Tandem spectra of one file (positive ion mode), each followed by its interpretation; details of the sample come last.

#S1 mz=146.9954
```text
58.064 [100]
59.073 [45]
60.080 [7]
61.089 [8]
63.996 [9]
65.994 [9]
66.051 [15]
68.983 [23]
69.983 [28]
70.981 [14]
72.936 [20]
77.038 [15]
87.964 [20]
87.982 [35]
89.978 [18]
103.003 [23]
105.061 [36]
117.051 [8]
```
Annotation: Likely inorganic or metal-containing ion. A better scan would help confirm this. Confidence 0.77. Observed at 75 s.

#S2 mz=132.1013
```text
51.023 [4] "C4H3+ (C2H11NO2 lost)"
53.940 [5]
54.946 [2]
55.937 [18]
56.947 [2]
56.969 [2]
58.066 [100] "C3H8N+ (C3H6O2 lost)"
59.068 [15]
61.010 [10]
68.982 [2]
71.073 [7]
72.939 [13]
92.052 [6]
93.057 [6]
102.952 [2]
```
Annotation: Composition C6H14NO2+; not identified further. A better scan would help confirm this. Confidence 0.98. Observed at 65 s.

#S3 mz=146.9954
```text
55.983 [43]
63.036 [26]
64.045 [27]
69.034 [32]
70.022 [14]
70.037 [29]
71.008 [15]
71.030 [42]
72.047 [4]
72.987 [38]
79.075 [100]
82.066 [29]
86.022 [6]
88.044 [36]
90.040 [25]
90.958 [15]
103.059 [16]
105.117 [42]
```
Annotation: Tentative composition C4H4ClN2O2+. A better scan would help confirm this. Some main peaks are unassigned, so the spectrum may be mixed. Observed at 61 s.

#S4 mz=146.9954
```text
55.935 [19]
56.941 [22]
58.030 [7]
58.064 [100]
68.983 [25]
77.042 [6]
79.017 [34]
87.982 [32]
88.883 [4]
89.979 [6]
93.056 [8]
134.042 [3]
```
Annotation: Likely inorganic or metal-containing ion. A better scan would help confirm this. Confidence 0.73. Observed at 62 s.

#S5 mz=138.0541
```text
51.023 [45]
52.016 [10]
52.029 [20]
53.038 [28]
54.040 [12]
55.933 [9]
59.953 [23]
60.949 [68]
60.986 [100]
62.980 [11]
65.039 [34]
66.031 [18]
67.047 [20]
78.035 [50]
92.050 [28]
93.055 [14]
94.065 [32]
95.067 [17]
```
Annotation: Composition C7H8NO2+; not identified further. A better scan would help confirm this. Some main peaks are unassigned, so the spectrum may be mixed. Observed at 75 s.

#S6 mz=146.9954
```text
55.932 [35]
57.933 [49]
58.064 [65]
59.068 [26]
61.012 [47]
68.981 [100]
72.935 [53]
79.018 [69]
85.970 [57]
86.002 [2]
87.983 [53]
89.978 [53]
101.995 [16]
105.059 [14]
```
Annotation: Likely inorganic or metal-containing ion. A better scan would help confirm this. Confidence 0.78. Observed at 67 s.

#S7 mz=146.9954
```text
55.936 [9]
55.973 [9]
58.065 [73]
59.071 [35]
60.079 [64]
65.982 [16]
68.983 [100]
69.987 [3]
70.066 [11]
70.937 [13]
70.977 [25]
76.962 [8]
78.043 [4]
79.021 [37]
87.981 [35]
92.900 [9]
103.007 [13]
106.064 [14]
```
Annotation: Likely inorganic or metal-containing ion. A better scan would help confirm this. Confidence 0.77. Observed at 73 s.

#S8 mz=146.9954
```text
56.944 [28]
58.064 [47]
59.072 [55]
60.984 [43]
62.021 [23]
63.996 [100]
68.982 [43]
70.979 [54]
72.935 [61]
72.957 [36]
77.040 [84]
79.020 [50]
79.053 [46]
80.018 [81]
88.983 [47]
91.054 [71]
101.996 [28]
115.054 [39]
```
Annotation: Likely inorganic or metal-containing ion. A better scan would help confirm this. Confidence 0.74. Observed at 72 s.

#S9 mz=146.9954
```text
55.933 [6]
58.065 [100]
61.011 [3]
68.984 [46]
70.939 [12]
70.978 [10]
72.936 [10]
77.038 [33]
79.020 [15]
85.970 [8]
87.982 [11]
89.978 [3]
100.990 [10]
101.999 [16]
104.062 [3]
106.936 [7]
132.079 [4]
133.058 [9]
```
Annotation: Likely inorganic or metal-containing ion. A better scan would help confirm this. Confidence 0.78. Observed at 64 s.

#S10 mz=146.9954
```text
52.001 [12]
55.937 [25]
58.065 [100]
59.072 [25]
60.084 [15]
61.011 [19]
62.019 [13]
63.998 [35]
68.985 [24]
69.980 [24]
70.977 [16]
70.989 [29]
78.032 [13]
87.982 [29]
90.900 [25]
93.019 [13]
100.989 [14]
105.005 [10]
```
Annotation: Likely inorganic or metal-containing ion. A better scan would help confirm this. Confidence 0.78. Observed at 66 s.

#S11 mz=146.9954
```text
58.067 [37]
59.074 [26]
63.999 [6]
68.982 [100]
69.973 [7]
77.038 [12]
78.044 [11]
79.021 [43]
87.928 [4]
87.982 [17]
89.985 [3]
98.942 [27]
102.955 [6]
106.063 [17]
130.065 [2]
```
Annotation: Likely inorganic or metal-containing ion. A better scan would help confirm this. Confidence 0.73. Observed at 74 s.

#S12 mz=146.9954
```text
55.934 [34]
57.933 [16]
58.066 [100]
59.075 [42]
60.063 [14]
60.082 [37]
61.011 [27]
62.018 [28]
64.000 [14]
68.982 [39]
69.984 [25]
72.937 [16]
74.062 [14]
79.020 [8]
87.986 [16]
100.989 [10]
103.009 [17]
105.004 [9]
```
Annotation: Likely inorganic or metal-containing ion. A better scan would help confirm this. Confidence 0.78. Observed at 66 s.

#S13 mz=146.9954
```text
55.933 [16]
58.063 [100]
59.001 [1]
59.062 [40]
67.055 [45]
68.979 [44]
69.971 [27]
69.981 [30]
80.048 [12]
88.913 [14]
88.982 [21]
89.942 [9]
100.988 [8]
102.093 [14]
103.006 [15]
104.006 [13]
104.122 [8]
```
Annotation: Likely inorganic or metal-containing ion. A better scan would help confirm this. Confidence 0.76. Observed at 65 s.

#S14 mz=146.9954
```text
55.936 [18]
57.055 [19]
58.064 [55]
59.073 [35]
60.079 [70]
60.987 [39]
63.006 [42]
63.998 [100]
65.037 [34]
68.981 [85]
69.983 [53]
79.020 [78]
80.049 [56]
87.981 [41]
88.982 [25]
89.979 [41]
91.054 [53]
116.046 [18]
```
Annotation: Likely inorganic or metal-containing ion. A better scan would help confirm this. Confidence 0.78. Observed at 68 s.

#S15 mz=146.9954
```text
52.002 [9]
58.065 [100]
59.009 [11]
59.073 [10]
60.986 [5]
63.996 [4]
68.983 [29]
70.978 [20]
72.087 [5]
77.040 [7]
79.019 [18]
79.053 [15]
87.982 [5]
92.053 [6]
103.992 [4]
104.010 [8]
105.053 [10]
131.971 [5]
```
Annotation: Likely inorganic or metal-containing ion. A better scan would help confirm this. Confidence 0.76. Observed at 72 s.

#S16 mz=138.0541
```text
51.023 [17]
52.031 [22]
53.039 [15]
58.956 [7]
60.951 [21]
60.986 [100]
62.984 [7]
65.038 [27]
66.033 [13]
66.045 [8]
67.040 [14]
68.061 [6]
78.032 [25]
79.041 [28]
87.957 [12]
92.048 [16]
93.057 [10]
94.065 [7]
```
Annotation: Composition C7H8NO2+; not identified further. Observed at 74 s.

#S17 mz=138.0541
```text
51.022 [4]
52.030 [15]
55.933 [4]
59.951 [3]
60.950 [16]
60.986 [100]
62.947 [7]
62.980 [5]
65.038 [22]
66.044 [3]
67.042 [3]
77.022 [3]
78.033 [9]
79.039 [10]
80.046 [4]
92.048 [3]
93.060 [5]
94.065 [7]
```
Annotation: Composition C7H8NO2+; not identified further. A better scan would help confirm this. Some main peaks are unassigned, so the spectrum may be mixed. Observed at 65 s.

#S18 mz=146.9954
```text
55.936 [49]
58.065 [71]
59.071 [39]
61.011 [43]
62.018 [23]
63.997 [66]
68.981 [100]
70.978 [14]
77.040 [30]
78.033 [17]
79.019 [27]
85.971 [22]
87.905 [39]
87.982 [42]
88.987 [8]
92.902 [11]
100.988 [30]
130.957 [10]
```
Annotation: Likely inorganic or metal-containing ion. A better scan would help confirm this. Confidence 0.78. Observed at 69 s.

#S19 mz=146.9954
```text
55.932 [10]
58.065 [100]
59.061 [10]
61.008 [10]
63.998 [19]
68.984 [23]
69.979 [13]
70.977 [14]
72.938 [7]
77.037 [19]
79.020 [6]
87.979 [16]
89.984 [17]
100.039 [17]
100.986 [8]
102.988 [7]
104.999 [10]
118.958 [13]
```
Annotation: Likely inorganic or metal-containing ion. A better scan would help confirm this. Confidence 0.77. Observed at 64 s.

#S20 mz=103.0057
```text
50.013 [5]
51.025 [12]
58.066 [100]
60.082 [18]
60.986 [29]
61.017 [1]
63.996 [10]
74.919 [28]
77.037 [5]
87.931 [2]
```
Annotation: Unassigned. Observed at 61 s.

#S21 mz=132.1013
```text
51.938 [5]
55.017 [5] "C3H3O+ (C3H11NO lost)"
55.936 [6]
56.048 [3]
56.944 [20]
56.965 [3]
58.066 [100] "C3H8N+ (C3H6O2 lost)"
59.072 [11]
63.997 [3]
71.927 [2]
72.936 [4]
77.039 [1]
100.916 [3]
117.057 [2]
119.058 [3]
```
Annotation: Ion C6H14NO2+, likely [M+H]+ of C6H13NO2; structure open. Class: Carboxylic acids and derivatives. Confidence 0.72. Observed at 62 s.

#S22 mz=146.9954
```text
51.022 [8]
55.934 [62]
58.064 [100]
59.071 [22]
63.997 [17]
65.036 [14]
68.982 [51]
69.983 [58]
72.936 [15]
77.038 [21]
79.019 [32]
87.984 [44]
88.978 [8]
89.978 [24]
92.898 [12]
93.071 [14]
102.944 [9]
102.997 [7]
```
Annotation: Likely inorganic or metal-containing ion. A better scan would help confirm this. Confidence 0.78. Observed at 73 s.

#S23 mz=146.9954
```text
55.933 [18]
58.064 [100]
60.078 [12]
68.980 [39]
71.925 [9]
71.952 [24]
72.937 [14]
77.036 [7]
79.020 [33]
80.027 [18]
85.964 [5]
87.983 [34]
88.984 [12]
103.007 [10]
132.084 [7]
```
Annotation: Likely inorganic or metal-containing ion. A better scan would help confirm this. Confidence 0.77. Observed at 69 s.

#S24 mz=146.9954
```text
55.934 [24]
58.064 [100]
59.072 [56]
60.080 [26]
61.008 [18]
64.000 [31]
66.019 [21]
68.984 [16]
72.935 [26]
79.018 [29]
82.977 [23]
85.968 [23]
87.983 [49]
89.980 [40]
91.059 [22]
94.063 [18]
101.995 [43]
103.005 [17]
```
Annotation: Likely inorganic or metal-containing ion. A better scan would help confirm this. Confidence 0.78. Observed at 63 s.

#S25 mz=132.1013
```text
53.938 [5]
55.934 [8]
56.939 [2]
56.962 [3]
58.065 [100] "C3H8N+ (C3H6O2 lost)"
59.072 [11]
60.082 [6] "C3H10N+ (C3H4O2 lost)"
61.013 [3]
70.062 [3]
72.936 [10]
87.911 [6]
```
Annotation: Ion C6H14NO2+, likely [M+H]+ of C6H13NO2; structure open. Confidence 0.72. Observed at 61 s.

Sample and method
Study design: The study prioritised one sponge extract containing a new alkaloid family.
Method: UPLC-QTOF MS/MS, Agilent 6545
Run type: standard
Data set: Marine Specimens Lab
Repository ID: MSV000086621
